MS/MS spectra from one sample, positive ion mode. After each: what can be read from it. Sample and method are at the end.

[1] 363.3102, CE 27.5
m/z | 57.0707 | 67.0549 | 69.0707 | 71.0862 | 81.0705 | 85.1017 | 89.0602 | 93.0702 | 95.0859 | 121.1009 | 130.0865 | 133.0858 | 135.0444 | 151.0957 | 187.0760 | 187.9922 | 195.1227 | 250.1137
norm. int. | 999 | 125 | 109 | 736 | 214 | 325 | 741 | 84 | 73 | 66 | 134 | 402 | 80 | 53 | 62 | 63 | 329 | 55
ion | C4H9+ | C5H7+ | C5H9+ | C5H11+ | C6H9+ | C6H13+ | - | C7H9+ | C7H11+ | C9H13+ | - | - | - | C6H15O4+ | - | - | C8H19O5+ | -
[M+H]+ of C20H42O5; a weak lead is 3,6,9,12-Tetraoxatetracosan-1-ol, CCCCCCCCCCCCOCCOCCOCCOCCO or something close to it. Class: Organooxygen compounds.
Possible structures for C20H42O5 [M+H]+ (probability): 3,6,9,12-Tetraoxatetracosan-1-ol, CCCCCCCCCCCCOCCOCCOCCOCCO (0.61) | 2-[2-[2-[2-(3-methylundecoxy)ethoxy]ethoxy]ethoxy]ethanol, CCCCCCCCC(C)CCOCCOCCOCCOCCO (0.04) | 2-[2-[2-[2-(5-methylundecoxy)ethoxy]ethoxy]ethoxy]ethanol, CCCCCCC(C)CCCCOCCOCCOCCOCCO (0.03) | none of these (0.32)

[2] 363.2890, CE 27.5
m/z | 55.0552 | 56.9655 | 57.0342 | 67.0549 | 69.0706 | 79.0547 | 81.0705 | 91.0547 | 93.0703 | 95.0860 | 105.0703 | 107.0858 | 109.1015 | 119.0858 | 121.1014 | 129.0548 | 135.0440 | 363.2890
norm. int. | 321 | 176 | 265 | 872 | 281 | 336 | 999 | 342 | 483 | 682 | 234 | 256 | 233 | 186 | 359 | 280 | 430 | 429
ion | C4H7+ | - | C3H5O+ | C5H7+ | C5H9+ | C6H7+ | C6H9+ | C7H7+ | C7H9+ | C7H11+ | C8H9+ | C8H11+ | C8H13+ | C9H11+ | C9H13+ | C6H9O3+ | C8H7O2+ | C23H39O3+ (precursor)
Likely formula C23H40O4 ([M+H-H2O]+, ion C23H39O3+).

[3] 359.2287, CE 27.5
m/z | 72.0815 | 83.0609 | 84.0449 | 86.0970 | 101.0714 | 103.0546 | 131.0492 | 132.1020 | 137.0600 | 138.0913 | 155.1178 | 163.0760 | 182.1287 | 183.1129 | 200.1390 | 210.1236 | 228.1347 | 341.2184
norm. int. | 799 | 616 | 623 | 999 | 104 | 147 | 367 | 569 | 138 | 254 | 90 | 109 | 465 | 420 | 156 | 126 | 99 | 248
ion | C4H10N+ | C4H7N2+ | C4H6NO+ | C5H12N+ | C4H9N2O+ | C8H7+ | C9H7O+ | C6H14NO2+ | C8H9O2+ | C8H12NO+ | C8H15N2O+ | C10H11O2+ | C9H16N3O+ | C9H15N2O2+ | C9H18N3O2+ | C10H16N3O2+ | C10H18N3O3+ | C16H29N4O4+
[M+H]+ of C16H30N4O5; a weak lead is Gln-Val-Leu, CC(C)CC(NC(=O)C(NC(=O)C(N)CCC(N)=O)C(C)C)C(=O)O or something close to it.
Possible structures for C16H30N4O5 [M+H]+ (probability): Gln-Val-Leu, CC(C)CC(NC(=O)C(NC(=O)C(N)CCC(N)=O)C(C)C)C(=O)O (0.26) | Gln-Val-Ile, CCC(C)C(NC(=O)C(NC(=O)C(N)CCC(N)=O)C(C)C)C(=O)O (0.07) | none of these (0.67)

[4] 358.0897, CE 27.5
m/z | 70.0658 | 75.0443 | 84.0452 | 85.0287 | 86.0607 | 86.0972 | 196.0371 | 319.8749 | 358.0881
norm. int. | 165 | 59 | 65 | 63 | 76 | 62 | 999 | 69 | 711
Formula candidates: C11H21NO10P+ (51% of fragment height); C16H17NNaO7+ (51% of fragment height). Precursor loses C6H10O5 to 196.0371. Small ions: 85.0287 C4H5O2+, 75.0443 C3H7O2+.

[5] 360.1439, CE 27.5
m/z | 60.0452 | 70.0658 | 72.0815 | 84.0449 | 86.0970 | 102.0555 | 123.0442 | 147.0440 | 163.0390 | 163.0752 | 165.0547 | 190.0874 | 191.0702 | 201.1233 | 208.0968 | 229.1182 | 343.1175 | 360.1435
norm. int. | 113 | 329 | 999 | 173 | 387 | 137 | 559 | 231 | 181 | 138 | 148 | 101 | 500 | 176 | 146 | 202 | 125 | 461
ion | C2H6NO+ | C4H8N+ | C4H10N+ | C4H6NO+ | C5H12N+ | C4H8NO2+ | C7H7O2+ | C9H7O2+ | C9H7O3+ | C10H11O2+ | C9H9O3+ | C11H12NO2+ | C11H11O3+ | - | C11H14NO3+ | - | C19H19O6+ | C19H22NO6+ (precursor)
Ion formula probably C19H22NO6+. This spectrum alone may not be enough to confirm it.

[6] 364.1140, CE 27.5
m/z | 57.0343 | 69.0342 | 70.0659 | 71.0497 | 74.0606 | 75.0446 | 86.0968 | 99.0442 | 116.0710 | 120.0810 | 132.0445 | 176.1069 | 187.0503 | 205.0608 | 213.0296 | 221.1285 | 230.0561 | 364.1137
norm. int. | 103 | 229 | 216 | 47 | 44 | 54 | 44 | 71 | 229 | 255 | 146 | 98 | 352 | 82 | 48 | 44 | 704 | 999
ion | C3H5O+ | C4H5O+ | C4H8N+ | C4H7O+ | C3H8NO+ | C3H7O2+ | C5H12N+ | C5H7O2+ | C5H10NO2+ | C8H10N+ | C8H6NO+ | C11H14NO+ | C10H7N2O2+ | C10H9N2O3+ | - | - | C11H8N3O3+ from *n1c2nc(=O)[nH]c(=O)c-2cc2ccc(O)cc21 | C16H18N3O7+ (precursor)
Likely 7,8-Didemethyl-8-hydroxy-5-deazariboflavin, O=c1nc2n(CC(O)C(O)C(O)CO)c3cc(O)ccc3cc-2c(=O)[nH]1 (C16H17N3O7, [M+H]+).
Possible structures for C16H17N3O7 [M+H]+ (probability): 7,8-Didemethyl-8-hydroxy-5-deazariboflavin, O=c1nc2n(CC(O)C(O)C(O)CO)c3cc(O)ccc3cc-2c(=O)[nH]1 (0.83) | none of these (0.17)

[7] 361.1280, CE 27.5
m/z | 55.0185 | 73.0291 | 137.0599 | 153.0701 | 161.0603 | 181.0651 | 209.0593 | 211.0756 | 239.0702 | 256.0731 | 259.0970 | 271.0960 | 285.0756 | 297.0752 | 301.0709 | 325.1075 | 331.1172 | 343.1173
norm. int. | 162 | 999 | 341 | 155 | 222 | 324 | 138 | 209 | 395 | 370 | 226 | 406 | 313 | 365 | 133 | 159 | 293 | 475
ion | C3H3O+ | C3H5O2+ | C8H9O2+ | C12H9+ | C10H9O2+ | C13H9O+ | C14H9O2+ | C14H11O2+ | C15H11O3+ | C15H12O4+• | C15H15O4+ | C16H15O4+ | C16H13O5+ | C17H13O5+ | C16H13O6+ | C19H17O5+ | C18H19O6+ | C19H19O6+
Likely formula C19H20O7 ([M+H]+, ion C19H21O7+).

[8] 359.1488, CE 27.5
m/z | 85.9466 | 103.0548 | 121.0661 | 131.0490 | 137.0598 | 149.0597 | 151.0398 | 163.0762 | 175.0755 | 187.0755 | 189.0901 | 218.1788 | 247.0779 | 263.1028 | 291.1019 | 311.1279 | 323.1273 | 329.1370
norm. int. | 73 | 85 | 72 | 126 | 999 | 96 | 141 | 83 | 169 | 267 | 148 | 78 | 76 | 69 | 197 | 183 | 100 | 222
ion | - | C8H7+ | - | C9H7O+ | C8H9O2+ | C9H9O2+ | C8H7O3+ | C10H11O2+ | C11H11O2+ | C12H11O2+ | - | - | - | - | C19H15O3+ | C19H19O4+ | C20H19O4+ | -
[M+H]+ of C20H22O6; a weak lead is pinoresinol, COc1cc(C2OCC3C(c4ccc(O)c(OC)c4)OCC23)ccc1O or something close to it.
Possible structures for C20H22O6 [M+H]+ (probability): pinoresinol, COc1cc(C2OCC3C(c4ccc(O)c(OC)c4)OCC23)ccc1O (0.27) | COc1cc(C2c3cc(O)c(OC)cc3CC3C(O)OCC23)ccc1O (0.08) | COc1ccc(C2OCC3C(c4ccc(OC)c(O)c4)OCC23)cc1O (0.04) | COc1ccc(C2OCC3C(c4ccc(O)c(OC)c4)OCC23)cc1O (0.04) | none of these (0.57)

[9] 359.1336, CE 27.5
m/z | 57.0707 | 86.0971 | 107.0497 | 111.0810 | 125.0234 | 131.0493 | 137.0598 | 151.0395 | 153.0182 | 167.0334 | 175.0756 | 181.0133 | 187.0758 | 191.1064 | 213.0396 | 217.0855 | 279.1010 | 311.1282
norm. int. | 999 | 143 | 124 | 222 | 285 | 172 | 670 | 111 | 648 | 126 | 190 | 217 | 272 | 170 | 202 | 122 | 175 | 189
Small ions: 125.0234 C6H5O3+, 111.0810 C7H11O+, 107.0497 C7H7O+, 86.0971 C5H12N+.

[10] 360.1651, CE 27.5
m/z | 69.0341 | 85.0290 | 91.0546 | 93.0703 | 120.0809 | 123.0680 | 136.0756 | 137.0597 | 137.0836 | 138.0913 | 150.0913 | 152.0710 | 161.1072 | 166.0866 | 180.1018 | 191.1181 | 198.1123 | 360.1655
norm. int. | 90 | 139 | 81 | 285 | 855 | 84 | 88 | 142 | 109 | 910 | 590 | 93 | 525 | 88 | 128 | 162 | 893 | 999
ion | C4H5O+ | C4H5O2+ | C7H7+ | C7H9+ | C8H10N+ | - | C8H10NO+ | C8H9O2+ | C8H11NO+• | C8H12NO+ | C9H12NO+ | C8H10NO2+ | - | C9H12NO2+ | C10H14NO2+ | - | C10H16NO3+ | C16H26NO8+ (precursor)
Likely formula C16H25NO8 ([M+H]+, ion C16H26NO8+).

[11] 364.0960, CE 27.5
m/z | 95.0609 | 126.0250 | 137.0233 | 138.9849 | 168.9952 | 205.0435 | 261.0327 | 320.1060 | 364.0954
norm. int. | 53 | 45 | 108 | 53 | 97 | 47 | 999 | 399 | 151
ion | C5H7N2+ | - | C7H5O3+ | - | C7H5O3S+ | C10H9N2OS+ | C12H9N2O3S+ | C15H18N3O3S+ | C16H18N3O5S+ (precursor)
Likely formula C16H17N3O5S ([M+H]+, ion C16H18N3O5S+).

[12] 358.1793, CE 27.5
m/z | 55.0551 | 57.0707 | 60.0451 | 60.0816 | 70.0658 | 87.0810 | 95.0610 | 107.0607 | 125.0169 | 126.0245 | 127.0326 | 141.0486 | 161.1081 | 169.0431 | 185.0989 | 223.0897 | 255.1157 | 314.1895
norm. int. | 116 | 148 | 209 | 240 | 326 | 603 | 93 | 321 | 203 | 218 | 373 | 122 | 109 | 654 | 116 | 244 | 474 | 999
ion | C4H7+ | C4H9+ | C2H6NO+ | C3H10N+ | C4H8N+ | C5H11O+ | C5H7N2+ | C6H7N2+ | C5H5N2S+ | C5H6N2S+• | C5H7N2S+ | C6H9N2S+ | C10H13N2+ | C7H9N2OS+ | C10H17OS+ | C11H15N2OS+ | C12H19N2O2S+ | C15H28N3O2S+
Ion formula probably C16H28N3O4S+.

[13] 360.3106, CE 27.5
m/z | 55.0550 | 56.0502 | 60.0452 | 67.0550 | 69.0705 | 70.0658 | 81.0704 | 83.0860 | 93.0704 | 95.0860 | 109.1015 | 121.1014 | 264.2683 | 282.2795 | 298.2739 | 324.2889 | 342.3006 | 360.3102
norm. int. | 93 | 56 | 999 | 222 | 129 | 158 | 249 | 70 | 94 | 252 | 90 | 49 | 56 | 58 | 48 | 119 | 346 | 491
ion | C4H7+ | C3H6N+ | C2H6NO+ | C5H7+ | C5H9+ | C4H8N+ | C6H9+ | C6H11+ | C7H9+ | C7H11+ | C8H13+ | C9H13+ | C18H34N+ | C18H36NO+ | C18H36NO2+ | - | C20H40NO3+ | C20H42NO4+ (precursor)
Likely formula C20H41NO4 ([M+H]+, ion C20H42NO4+).

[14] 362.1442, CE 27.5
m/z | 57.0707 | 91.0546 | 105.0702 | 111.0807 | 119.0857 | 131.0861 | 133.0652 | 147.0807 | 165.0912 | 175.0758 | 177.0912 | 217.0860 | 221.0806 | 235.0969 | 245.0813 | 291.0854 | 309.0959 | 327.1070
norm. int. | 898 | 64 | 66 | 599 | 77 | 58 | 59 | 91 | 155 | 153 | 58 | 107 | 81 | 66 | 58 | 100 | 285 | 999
ion | C4H9+ | C7H7+ | C8H9+ | C7H11O+ | C9H11+ | C10H11+ | C9H9O+ | C10H11O+ | C10H13O2+ | C11H11O2+ | C11H13O2+ | C13H13O3+ | C12H13O4+ | C13H15O4+ | C14H13O4+ | - | - | C15H19O8+
Ion formula probably C15H24NO9+.

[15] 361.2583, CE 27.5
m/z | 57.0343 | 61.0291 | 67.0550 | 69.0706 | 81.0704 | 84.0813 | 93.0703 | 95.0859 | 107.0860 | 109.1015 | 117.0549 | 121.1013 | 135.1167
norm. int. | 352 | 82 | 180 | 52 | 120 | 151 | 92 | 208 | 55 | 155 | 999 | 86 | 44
Small ions: 121.1013 C9H13+, 117.0549 C5H9O3+, 109.1015 C8H13+, 107.0860 C8H11+, 95.0859 C7H11+, 93.0703 C7H9+, 84.0813 C5H10N+, 81.0704 C6H9+.

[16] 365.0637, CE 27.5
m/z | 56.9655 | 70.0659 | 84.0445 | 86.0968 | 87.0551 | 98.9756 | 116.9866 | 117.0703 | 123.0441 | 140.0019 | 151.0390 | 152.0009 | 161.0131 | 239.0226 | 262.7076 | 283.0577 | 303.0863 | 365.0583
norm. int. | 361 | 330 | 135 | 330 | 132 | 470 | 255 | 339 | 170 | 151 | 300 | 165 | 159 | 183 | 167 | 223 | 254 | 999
Small ions: 123.0441 C7H7O2+, 117.0703 C9H9+, 87.0551 C3H7N2O+, 86.0968 C5H12N+, 84.0445 C4H6NO+.

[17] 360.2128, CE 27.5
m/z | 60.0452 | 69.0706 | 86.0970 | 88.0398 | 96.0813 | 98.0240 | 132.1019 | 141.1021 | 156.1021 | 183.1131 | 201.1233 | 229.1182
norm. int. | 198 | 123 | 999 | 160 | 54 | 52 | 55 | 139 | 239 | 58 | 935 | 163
ion | C2H6NO+ | C5H9+ | C5H12N+ | C3H6NO2+ | C6H10N+ | C4H4NO2+ | C6H14NO2+ | C7H13N2O+ | C8H14NO2+ | C9H15N2O2+ | C9H17N2O3+ | C10H17N2O4+
[M+H]+ of C16H29N3O6; a weak lead is Leu-Asp-Ile, CCC(C)C(NC(=O)C(CC(=O)O)NC(=O)C(N)CC(C)C)C(=O)O or something close to it.
Possible structures for C16H29N3O6 [M+H]+ (probability): Ile-Asp-Ile, CCC(C)C(N)C(=O)NC(CC(=O)O)C(=O)NC(C(=O)O)C(C)CC (0.13) | Leu-Asp-Ile, CCC(C)C(NC(=O)C(CC(=O)O)NC(=O)C(N)CC(C)C)C(=O)O (0.08) | Ile-Asp-Leu, CCC(C)C(N)C(=O)NC(CC(=O)O)C(=O)NC(CC(C)C)C(=O)O (0.06) | Leu-Asp-Leu, CC(C)CC(N)C(=O)NC(CC(=O)O)C(=O)NC(CC(C)C)C(=O)O (0.06) | none of these (0.67)

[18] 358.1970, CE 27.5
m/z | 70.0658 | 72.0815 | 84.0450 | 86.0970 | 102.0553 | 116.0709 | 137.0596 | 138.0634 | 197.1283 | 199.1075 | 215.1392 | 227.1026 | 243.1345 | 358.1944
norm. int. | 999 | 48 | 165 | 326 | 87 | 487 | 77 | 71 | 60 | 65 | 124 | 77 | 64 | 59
ion | C4H8N+ | C4H10N+ | C4H6NO+ | C5H12N+ | C4H8NO2+ | C5H10NO2+ | C8H9O2+ | - | C10H17N2O2+ | C9H15N2O3+ | C10H19N2O3+ | C10H15N2O4+ | C11H19N2O4+ | C16H28N3O6+ (precursor)
[M+H]+ of C16H27N3O6; a weak lead is Ile-Glu-Pro, CCC(C)C(N)C(=O)NC(CCC(=O)O)C(=O)N1CCCC1C(=O)O or something close to it. Class: Carboxylic acids and derivatives.
Possible structures for C16H27N3O6 [M+H]+ (probability): Glu-Leu-Pro, CC(C)CC(NC(=O)C(N)CCC(=O)O)C(=O)N1CCCC1C(=O)O (0.09) | Ile-Glu-Pro, CCC(C)C(N)C(=O)NC(CCC(=O)O)C(=O)N1CCCC1C(=O)O (0.05) | Leu-Glu-Pro, CC(C)CC(N)C(=O)NC(CCC(=O)O)C(=O)N1CCCC1C(=O)O (0.04) | Glu-Ile-Pro, CCC(C)C(NC(=O)C(N)CCC(=O)O)C(=O)N1CCCC1C(=O)O (0.03) | none of these (0.79)

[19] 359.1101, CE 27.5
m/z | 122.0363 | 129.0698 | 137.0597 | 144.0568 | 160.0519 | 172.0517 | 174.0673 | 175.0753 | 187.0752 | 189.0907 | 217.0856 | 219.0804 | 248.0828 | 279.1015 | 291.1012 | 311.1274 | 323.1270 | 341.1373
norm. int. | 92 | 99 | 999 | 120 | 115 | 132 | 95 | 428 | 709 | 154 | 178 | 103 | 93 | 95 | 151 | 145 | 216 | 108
Small ions: 129.0698 C10H9+.

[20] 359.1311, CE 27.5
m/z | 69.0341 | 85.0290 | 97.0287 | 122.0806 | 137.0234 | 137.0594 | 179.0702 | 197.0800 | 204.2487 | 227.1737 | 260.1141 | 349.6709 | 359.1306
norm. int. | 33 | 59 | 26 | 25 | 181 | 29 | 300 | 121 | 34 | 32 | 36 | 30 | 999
Small ions: 97.0287 C5H5O2+, 85.0290 C4H5O2+.

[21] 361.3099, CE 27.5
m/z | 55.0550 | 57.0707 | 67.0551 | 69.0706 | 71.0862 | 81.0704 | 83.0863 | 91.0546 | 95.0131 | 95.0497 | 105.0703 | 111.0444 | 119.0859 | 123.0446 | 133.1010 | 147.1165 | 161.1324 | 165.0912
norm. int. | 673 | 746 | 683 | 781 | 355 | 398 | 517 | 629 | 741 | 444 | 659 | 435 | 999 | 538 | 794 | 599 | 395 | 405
ion | C4H7+ | C4H9+ | C5H7+ | C5H9+ | C5H11+ | C6H9+ | C6H11+ | C7H7+ | C5H3O2+ | C6H7O+ | C8H9+ | C6H7O2+ | C9H11+ | C7H7O2+ | C10H13+ | C11H15+ | C12H17+ | C10H13O2+
Ion formula probably C24H41O2+.

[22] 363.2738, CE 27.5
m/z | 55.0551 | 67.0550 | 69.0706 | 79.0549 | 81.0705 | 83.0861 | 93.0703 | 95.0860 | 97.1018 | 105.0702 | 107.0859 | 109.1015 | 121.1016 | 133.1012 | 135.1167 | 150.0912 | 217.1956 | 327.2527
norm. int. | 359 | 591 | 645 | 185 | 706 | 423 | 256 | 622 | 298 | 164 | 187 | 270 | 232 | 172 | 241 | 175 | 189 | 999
ion | C4H7+ | C5H7+ | C5H9+ | C6H7+ | C6H9+ | C6H11+ | C7H9+ | C7H11+ | C7H13+ | C8H9+ | C8H11+ | C8H13+ | C9H13+ | C10H13+ | C10H15+ | - | C16H25+ | C19H35O4+
Probably MG 16:0;O2, C19H38O6, as [M+H]+.

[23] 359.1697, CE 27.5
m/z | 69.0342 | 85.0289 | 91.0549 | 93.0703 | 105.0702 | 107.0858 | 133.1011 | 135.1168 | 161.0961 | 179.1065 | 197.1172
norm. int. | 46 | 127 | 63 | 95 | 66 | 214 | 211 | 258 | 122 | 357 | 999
ion | C4H5O+ | C4H5O2+ | C7H7+ | C7H9+ | C8H9+ | C8H11+ | C10H13+ | C10H15+ | C11H13O+ | C11H15O2+ | C11H17O3+
[M+H]+ of C17H26O8; a weak lead is CC1(C)CC(OC2OC(CO)C(O)C(O)C2O)CC2(C)OC(=O)C=C12 or something close to it.
Possible structures for C17H26O8 [M+H]+ (probability): CC1(C)CC(OC2OC(CO)C(O)C(O)C2O)CC2(C)OC(=O)C=C12 (0.60) | none of these (0.40)

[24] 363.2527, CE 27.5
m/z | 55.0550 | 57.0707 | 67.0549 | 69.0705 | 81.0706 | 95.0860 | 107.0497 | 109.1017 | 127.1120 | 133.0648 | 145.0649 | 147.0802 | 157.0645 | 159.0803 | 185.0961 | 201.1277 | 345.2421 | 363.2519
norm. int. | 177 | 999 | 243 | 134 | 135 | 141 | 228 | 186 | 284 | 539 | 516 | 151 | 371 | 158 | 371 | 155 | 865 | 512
ion | C4H7+ | C4H9+ | C5H7+ | C5H9+ | C6H9+ | C7H11+ | C7H7O+ | C8H13+ | C8H15O+ | C9H9O+ | C10H9O+ | C10H11O+ | C11H9O+ | C11H11O+ | C13H13O+ | C14H17O+ | C22H33O3+ | C22H35O4+ (precursor)
Likely formula C22H34O4 ([M+H]+, ion C22H35O4+).
Possible structures for C22H34O4 [M+H]+ (probability): 2-hydroxy-6-(12-oxopentadecyl)benzoic acid, CCCC(=O)CCCCCCCCCCCc1cccc(O)c1C(=O)O (0.17) | CCCCCCCC(=O)CCCCCCCc1cccc(O)c1C(=O)O (in silico) (0.11) | 2-hydroxy-6-[(E)-7-hydroxypentadec-8-enyl]benzoic acid, CCCCCCC=CC(O)CCCCCCc1cccc(O)c1C(=O)O (0.04) | none of these (0.68)

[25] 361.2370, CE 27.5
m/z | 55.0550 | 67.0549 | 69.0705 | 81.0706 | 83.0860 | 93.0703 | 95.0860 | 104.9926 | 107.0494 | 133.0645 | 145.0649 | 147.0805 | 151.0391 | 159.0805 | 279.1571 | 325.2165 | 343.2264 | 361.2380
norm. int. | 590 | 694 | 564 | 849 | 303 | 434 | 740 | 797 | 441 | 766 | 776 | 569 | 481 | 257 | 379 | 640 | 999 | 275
ion | C4H7+ | C5H7+ | C5H9+ | C6H9+ | C6H11+ | C7H9+ | C7H11+ | - | C7H7O+ | C9H9O+ | C10H9O+ | C10H11O+ | C8H7O3+ | C11H11O+ | - | C22H29O2+ | C22H31O3+ | C22H33O4+ (precursor)
Likely formula C22H32O4 ([M+H]+, ion C22H33O4+).
Possible structures for C22H32O4 [M+H]+ (probability): CC(=O)CCCCCCCCCCCCC1OC(=O)c2c(O)cccc21 (in silico) (0.07) | CCCC(O)C=CC=CCCCCCCCc1cccc(O)c1C(=O)O (0.05) | none of these (0.88)

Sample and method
Source given for the study: Ginkgo biloba
Mass spectrometer: Q Exactive
Dataset: Reference metabolome of Ginkgo biloba, several tissues, redundant spectra removed
